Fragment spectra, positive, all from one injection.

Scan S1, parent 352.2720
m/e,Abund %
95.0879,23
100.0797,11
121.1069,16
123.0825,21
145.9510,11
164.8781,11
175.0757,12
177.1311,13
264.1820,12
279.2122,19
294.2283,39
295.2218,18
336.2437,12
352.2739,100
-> No formula scored well. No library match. tR 7.7 min.

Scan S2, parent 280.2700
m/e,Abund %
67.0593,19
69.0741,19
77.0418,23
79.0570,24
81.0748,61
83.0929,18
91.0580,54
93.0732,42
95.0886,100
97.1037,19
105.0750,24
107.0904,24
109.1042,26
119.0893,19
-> No formula scored well. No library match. tR 7.9 min.

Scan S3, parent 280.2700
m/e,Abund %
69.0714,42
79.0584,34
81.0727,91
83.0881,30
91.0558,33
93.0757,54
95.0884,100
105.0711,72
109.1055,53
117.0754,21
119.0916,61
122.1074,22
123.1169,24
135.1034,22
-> No formula scored well. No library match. tR 8.0 min.

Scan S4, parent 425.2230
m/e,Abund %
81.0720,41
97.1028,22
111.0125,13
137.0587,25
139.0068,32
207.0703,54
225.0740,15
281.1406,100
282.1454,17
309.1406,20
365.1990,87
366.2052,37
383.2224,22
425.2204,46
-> No formula scored well. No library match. tR 8.0 min.

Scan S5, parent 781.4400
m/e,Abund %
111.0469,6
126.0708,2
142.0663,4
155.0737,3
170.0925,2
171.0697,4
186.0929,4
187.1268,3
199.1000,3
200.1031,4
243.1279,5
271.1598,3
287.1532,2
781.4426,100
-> By mass alone: 142.0663 C10H8N+. No formula scored well. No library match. tR 8.1 min.

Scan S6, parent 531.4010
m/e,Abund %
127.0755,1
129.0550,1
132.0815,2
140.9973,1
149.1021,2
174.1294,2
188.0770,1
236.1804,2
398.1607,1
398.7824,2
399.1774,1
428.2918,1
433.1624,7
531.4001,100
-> By mass alone: 174.1294 C12H16N+, 132.0815 C9H10N+. No formula scored well. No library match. tR 8.2 min.

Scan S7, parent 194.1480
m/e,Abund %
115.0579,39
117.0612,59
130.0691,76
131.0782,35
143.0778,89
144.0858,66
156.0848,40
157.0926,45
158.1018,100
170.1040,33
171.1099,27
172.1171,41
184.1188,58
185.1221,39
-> No formula scored well. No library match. tR 8.7 min.

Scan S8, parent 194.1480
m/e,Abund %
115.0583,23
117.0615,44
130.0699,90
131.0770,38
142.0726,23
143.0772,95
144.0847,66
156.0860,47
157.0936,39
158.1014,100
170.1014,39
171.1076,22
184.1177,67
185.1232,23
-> No formula scored well. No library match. tR 8.8 min.

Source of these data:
Source: Rhizoctonia solani
Instrument: Xevo G2 Q-Tof
Preparation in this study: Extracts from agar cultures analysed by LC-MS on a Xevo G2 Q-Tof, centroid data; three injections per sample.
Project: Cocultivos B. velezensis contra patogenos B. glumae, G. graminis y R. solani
Tags: coculture
